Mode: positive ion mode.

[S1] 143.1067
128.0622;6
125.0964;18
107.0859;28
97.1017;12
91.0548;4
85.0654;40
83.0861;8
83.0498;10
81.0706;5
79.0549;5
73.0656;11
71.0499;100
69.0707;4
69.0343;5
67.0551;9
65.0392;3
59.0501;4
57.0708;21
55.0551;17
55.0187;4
Ion C8H15O2+, likely [M+H]+ of C8H14O2; structure open. Estimated probability 0.89. Collision energy 27.5.
Peak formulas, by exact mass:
55.0551: C4H7+ (C4H8O2 lost)
57.0708: C4H9+ (C4H6O2 lost)
67.0551: C5H7+ (C3H8O2 lost)
69.0343: C4H5O+ (C4H10O lost)
71.0499: C4H7O+ (C4H8O lost)
73.0656: C4H9O+ (C4H6O lost)
79.0549: C6H7+ (C2H8O2 lost)
81.0706: C6H9+ (C2H6O2 lost)
83.0498: C5H7O+ (C3H8O lost)
83.0861: C6H11+ (C2H4O2 lost)
85.0654: C5H9O+ (C3H6O lost)
91.0548: C7H7+ (CH8O2 lost)
97.1017: C7H13+ (CH2O2 lost)
107.0859: C8H11+ (2 H2O lost)
125.0964: C8H13O+ (H2O lost)

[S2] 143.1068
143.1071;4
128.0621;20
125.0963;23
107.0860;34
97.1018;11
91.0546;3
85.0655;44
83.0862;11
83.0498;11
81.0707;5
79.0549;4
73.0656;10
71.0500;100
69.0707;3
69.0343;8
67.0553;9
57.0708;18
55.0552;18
Ion C8H15O2+, likely [M+H]+ of C8H14O2; structure open. Estimated probability 0.88. Collision energy 27.5.
Peak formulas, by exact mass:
55.0552: C4H7+ (C4H8O2 lost)
57.0708: C4H9+ (C4H6O2 lost)
67.0553: C5H7+ (C3H8O2 lost)
69.0343: C4H5O+ (C4H10O lost)
71.0500: C4H7O+ (C4H8O lost)
73.0656: C4H9O+ (C4H6O lost)
81.0707: C6H9+ (C2H6O2 lost)
83.0498: C5H7O+ (C3H8O lost)
83.0862: C6H11+ (C2H4O2 lost)
85.0655: C5H9O+ (C3H6O lost)
97.1018: C7H13+ (CH2O2 lost)
107.0860: C8H11+ (2 H2O lost)
125.0963: C8H13O+ (H2O lost)
143.1071: C8H15O2+ precursor

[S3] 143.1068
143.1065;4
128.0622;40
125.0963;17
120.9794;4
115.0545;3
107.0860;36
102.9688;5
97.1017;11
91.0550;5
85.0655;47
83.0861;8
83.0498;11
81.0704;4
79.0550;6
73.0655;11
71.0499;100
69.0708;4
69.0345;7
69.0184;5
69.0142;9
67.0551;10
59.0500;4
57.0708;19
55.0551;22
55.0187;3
Ion C8H15O2+, likely [M+H]+ of C8H14O2; structure open. Estimated probability 0.86. Collision energy 27.5.
Peak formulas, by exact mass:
55.0551: C4H7+ (C4H8O2 lost)
57.0708: C4H9+ (C4H6O2 lost)
59.0500: C3H7O+ (C5H8O lost)
67.0551: C5H7+ (C3H8O2 lost)
69.0345: C4H5O+ (C4H10O lost)
69.0708: C5H9+ (C3H6O2 lost)
71.0499: C4H7O+ (C4H8O lost)
73.0655: C4H9O+ (C4H6O lost)
79.0550: C6H7+ (C2H8O2 lost)
83.0498: C5H7O+ (C3H8O lost)
83.0861: C6H11+ (C2H4O2 lost)
85.0655: C5H9O+ (C3H6O lost)
91.0550: C7H7+ (CH8O2 lost)
97.1017: C7H13+ (CH2O2 lost)
107.0860: C8H11+ (2 H2O lost)
125.0963: C8H13O+ (H2O lost)
143.1065: C8H15O2+ precursor

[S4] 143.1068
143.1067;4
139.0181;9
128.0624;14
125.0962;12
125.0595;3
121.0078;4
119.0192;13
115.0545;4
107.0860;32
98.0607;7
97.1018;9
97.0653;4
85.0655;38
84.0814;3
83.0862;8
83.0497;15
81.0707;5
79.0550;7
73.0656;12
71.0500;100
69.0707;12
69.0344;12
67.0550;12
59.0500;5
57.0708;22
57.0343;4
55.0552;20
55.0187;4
Ion C8H15O2+, likely [M+H]+ of C8H14O2; structure open. Estimated probability 0.86. Collision energy 27.5.
Peak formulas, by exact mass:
55.0552: C4H7+ (C4H8O2 lost)
57.0343: C3H5O+ (C5H10O lost)
57.0708: C4H9+ (C4H6O2 lost)
59.0500: C3H7O+ (C5H8O lost)
67.0550: C5H7+ (C3H8O2 lost)
69.0344: C4H5O+ (C4H10O lost)
69.0707: C5H9+ (C3H6O2 lost)
71.0500: C4H7O+ (C4H8O lost)
73.0656: C4H9O+ (C4H6O lost)
79.0550: C6H7+ (C2H8O2 lost)
81.0707: C6H9+ (C2H6O2 lost)
83.0497: C5H7O+ (C3H8O lost)
83.0862: C6H11+ (C2H4O2 lost)
85.0655: C5H9O+ (C3H6O lost)
97.0653: C6H9O+ (C2H6O lost)
97.1018: C7H13+ (CH2O2 lost)
107.0860: C8H11+ (2 H2O lost)
125.0962: C8H13O+ (H2O lost)
143.1067: C8H15O2+ precursor

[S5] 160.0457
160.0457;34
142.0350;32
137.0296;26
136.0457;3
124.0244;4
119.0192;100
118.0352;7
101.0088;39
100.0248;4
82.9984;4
Likely magnesium adduct ion: MgC4H10NO4+. Estimated probability 0.59. Collision energy 27.5.

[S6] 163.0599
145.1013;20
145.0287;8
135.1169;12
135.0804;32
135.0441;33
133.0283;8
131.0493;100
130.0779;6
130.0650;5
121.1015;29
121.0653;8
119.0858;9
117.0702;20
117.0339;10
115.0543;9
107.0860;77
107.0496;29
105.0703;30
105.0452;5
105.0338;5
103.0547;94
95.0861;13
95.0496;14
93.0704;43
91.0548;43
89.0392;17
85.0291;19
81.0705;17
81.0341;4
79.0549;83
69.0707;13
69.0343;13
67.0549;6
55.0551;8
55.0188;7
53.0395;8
Tentative composition C6H11O5+. This spectrum alone may not be enough to confirm it. Some main peaks are unassigned, so the spectrum may be mixed. Collision energy 27.5.

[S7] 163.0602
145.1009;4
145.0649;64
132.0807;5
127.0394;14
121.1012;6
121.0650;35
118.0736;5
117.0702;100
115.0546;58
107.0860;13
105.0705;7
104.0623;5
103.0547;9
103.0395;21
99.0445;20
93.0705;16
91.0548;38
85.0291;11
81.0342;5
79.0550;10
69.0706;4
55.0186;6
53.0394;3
Tentative composition C6H11O5+. Some main peaks are unassigned, so the spectrum may be mixed. Collision energy 27.5.

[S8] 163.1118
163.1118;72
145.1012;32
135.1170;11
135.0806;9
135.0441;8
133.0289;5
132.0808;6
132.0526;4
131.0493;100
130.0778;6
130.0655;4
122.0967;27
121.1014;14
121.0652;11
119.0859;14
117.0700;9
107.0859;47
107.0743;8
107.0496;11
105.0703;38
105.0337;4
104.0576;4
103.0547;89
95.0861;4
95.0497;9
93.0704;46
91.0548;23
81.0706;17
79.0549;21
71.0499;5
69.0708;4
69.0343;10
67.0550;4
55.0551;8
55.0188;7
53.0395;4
Ion formula C11H15O+; adduct and structure open. Estimated probability 1.00. Collision energy 27.5.
Peak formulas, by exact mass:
53.0395: C4H5+ (C7H10O lost)
55.0188: C3H3O+ (C8H12 lost)
55.0551: C4H7+ (C7H8O lost)
67.0550: C5H7+ (C6H8O lost)
69.0343: C4H5O+ (C7H10 lost)
69.0708: C5H9+ (C6H6O lost)
71.0499: C4H7O+ (C7H8 lost)
79.0549: C6H7+ (C5H8O lost)
81.0706: C6H9+ (C5H6O lost)
91.0548: C7H7+ (C4H8O lost)
93.0704: C7H9+ (C4H6O lost)
95.0497: C6H7O+ (C5H8 lost)
103.0547: C8H7+ (C3H8O lost)
105.0703: C8H9+ (C3H6O lost)
107.0496: C7H7O+ (C4H8 lost)
107.0859: C8H11+ (C3H4O lost)
117.0700: C9H9+ (C2H6O lost)
119.0859: C9H11+ (C2H4O lost)
121.0652: C8H9O+ (C3H6 lost)
121.1014: C9H13+ (C2H2O lost)
135.0806: C9H11O+ (C2H4 lost)
135.1170: C10H15+ (CO lost)
145.1012: C11H13+ (H2O lost)
163.1118: C11H15O+ precursor
Ranked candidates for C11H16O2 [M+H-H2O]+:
0.04 Dihydroactinidiolide, CC1(C)CCCC2(C)OC(=O)C=C12
0.04 3-hydroxy-3,7-dimethyl-2,3a,4,7a-tetrahydro-1H-inden-5-one, CC1=CC(=O)CC2C1CCC2(C)O
0.03 CCC(O)C=CC=CC=CC(C)=O (in silico)
0.89 not listed

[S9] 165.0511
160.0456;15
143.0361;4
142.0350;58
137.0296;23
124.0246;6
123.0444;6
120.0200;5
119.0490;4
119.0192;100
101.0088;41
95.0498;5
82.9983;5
Likely magnesium adduct ion: MgC6H9N2O2+. Estimated probability 0.76. Collision energy 27.5.

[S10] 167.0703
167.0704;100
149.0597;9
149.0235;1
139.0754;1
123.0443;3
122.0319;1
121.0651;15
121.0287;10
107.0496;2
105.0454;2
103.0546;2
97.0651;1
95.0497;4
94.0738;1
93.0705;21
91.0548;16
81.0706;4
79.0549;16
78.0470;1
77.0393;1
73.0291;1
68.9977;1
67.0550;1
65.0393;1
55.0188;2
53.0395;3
Ion C9H11O3+, likely [M+H]+ of C9H10O3; structure open. Estimated probability 0.79. Collision energy 27.5.
Peak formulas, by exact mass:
53.0395: C4H5+ (C5H6O3 lost)
55.0188: C3H3O+ (C6H8O2 lost)
67.0550: C5H7+ (C4H4O3 lost)
77.0393: C6H5+ (C3H6O3 lost)
79.0549: C6H7+ (C3H4O3 lost)
81.0706: C6H9+ (C3H2O3 lost)
91.0548: C7H7+ (C2H4O3 lost)
93.0705: C7H9+ (C2H2O3 lost)
95.0497: C6H7O+ (C3H4O2 lost)
97.0651: C6H9O+ (C3H2O2 lost)
103.0546: C8H7+ (CH2O2 + H2O lost)
107.0496: C7H7O+ (C2H4O2 lost)
121.0287: C7H5O2+ (C2H6O lost)
121.0651: C8H9O+ (CH2O2 lost)
123.0443: C7H7O2+ (C2H4O lost)
149.0597: C9H9O2+ (H2O lost)
167.0704: C9H11O3+ precursor

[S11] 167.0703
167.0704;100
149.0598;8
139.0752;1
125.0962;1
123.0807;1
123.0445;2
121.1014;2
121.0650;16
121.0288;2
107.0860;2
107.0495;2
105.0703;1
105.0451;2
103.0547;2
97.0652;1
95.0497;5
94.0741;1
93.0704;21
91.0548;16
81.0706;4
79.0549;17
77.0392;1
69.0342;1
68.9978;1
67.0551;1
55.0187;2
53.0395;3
Ion C9H11O3+, likely [M+H]+ of C9H10O3; structure open. Estimated probability 0.80. Collision energy 27.5.
Peak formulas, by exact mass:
53.0395: C4H5+ (C5H6O3 lost)
55.0187: C3H3O+ (C6H8O2 lost)
67.0551: C5H7+ (C4H4O3 lost)
69.0342: C4H5O+ (C5H6O2 lost)
77.0392: C6H5+ (C3H6O3 lost)
79.0549: C6H7+ (C3H4O3 lost)
81.0706: C6H9+ (C3H2O3 lost)
91.0548: C7H7+ (C2H4O3 lost)
93.0704: C7H9+ (C2H2O3 lost)
95.0497: C6H7O+ (C3H4O2 lost)
97.0652: C6H9O+ (C3H2O2 lost)
103.0547: C8H7+ (CH2O2 + H2O lost)
107.0495: C7H7O+ (C2H4O2 lost)
121.0288: C7H5O2+ (C2H6O lost)
121.0650: C8H9O+ (CH2O2 lost)
123.0445: C7H7O2+ (C2H4O lost)
123.0807: C8H11O+ (CO2 lost)
139.0752: C8H11O2+ (CO lost)
149.0598: C9H9O2+ (H2O lost)
167.0704: C9H11O3+ precursor

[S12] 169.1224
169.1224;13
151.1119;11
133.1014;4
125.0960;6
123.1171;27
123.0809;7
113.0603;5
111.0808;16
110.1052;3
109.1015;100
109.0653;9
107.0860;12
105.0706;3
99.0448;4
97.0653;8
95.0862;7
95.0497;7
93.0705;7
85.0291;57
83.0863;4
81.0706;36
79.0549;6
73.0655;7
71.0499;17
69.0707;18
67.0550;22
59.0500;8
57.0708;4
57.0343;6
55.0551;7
Ion C10H17O2+, likely [M+H]+ of C10H16O2; structure open. Estimated probability 0.88. Collision energy 27.5.
Peak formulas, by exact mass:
55.0551: C4H7+ (C6H10O2 lost)
57.0343: C3H5O+ (C7H12O lost)
57.0708: C4H9+ (C6H8O2 lost)
59.0500: C3H7O+ (C7H10O lost)
67.0550: C5H7+ (C5H10O2 lost)
69.0707: C5H9+ (C5H8O2 lost)
71.0499: C4H7O+ (C6H10O lost)
73.0655: C4H9O+ (C6H8O lost)
79.0549: C6H7+ (C4H10O2 lost)
81.0706: C6H9+ (C4H8O2 lost)
85.0291: C4H5O2+ (C6H12 lost)
93.0705: C7H9+ (C3H8O2 lost)
95.0497: C6H7O+ (C4H10O lost)
95.0862: C7H11+ (C3H6O2 lost)
97.0653: C6H9O+ (C4H8O lost)
107.0860: C8H11+ (C2H6O2 lost)
109.0653: C7H9O+ (C3H8O lost)
109.1015: C8H13+ (C2H4O2 lost)
111.0808: C7H11O+ (C3H6O lost)
113.0603: C6H9O2+ (C4H8 lost)
123.0809: C8H11O+ (C2H6O lost)
123.1171: C9H15+ (CH2O2 lost)
125.0960: C8H13O+ (C2H4O lost)
151.1119: C10H15O+ (H2O lost)
169.1224: C10H17O2+ precursor
Ranked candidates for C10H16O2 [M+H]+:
0.14 Jasmine lactone, CCC=CCC1CCCC(=O)O1
0.04 UNII-X12NB2ST6R, CCC=CCCC1CCC(=O)O1
0.82 not listed

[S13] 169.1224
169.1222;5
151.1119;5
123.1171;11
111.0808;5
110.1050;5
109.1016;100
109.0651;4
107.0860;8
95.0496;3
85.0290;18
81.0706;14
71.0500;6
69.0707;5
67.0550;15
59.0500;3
Ion C10H17O2+, likely [M+H]+ of C10H16O2; structure open. Estimated probability 0.88. Collision energy 27.5.
Peak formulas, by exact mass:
67.0550: C5H7+ (C5H10O2 lost)
69.0707: C5H9+ (C5H8O2 lost)
71.0500: C4H7O+ (C6H10O lost)
81.0706: C6H9+ (C4H8O2 lost)
85.0290: C4H5O2+ (C6H12 lost)
107.0860: C8H11+ (C2H6O2 lost)
109.1016: C8H13+ (C2H4O2 lost)
111.0808: C7H11O+ (C3H6O lost)
123.1171: C9H15+ (CH2O2 lost)
151.1119: C10H15O+ (H2O lost)
169.1222: C10H17O2+ precursor
Ranked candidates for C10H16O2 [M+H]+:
0.14 Jasmine lactone, CCC=CCC1CCCC(=O)O1
0.04 UNII-X12NB2ST6R, CCC=CCCC1CCC(=O)O1
0.82 not listed

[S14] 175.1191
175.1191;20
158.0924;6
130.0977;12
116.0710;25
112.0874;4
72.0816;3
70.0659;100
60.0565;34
[M+H]+ of C6H14N4O2; best candidate, uncertain: Arginine, NC(N)=NCCCC(N)C(=O)O. Likely class: Carboxylic acids and derivatives. Estimated probability 0.69. Collision energy 27.5.
Peak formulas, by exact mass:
70.0659: C4H8N+ (C2H7N3O2 lost)
116.0710: C5H10NO2+ (CH5N3 lost)
130.0977: C5H12N3O+ (CH3NO lost)
158.0924: C6H12N3O2+ (NH3 lost)
175.1191: C6H15N4O2+ precursor
Ranked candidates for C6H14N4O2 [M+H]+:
0.69 Arginine, NC(N)=NCCCC(N)C(=O)O
0.31 not listed

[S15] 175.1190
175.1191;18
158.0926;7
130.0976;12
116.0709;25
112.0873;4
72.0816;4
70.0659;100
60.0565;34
[M+H]+ of C6H14N4O2; best candidate, uncertain: Arginine, NC(N)=NCCCC(N)C(=O)O. Estimated probability 0.69. Collision energy 27.5.
Peak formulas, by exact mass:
70.0659: C4H8N+ (C2H7N3O2 lost)
72.0816: C4H10N+ (C2H5N3O2 lost)
116.0709: C5H10NO2+ (CH5N3 lost)
130.0976: C5H12N3O+ (CH3NO lost)
158.0926: C6H12N3O2+ (NH3 lost)
175.1191: C6H15N4O2+ precursor
Ranked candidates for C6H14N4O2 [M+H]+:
0.69 Arginine, NC(N)=NCCCC(N)C(=O)O
0.31 not listed

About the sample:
Organism listed for the study: Schisandra chinensis
MS platform: Q Exactive
Data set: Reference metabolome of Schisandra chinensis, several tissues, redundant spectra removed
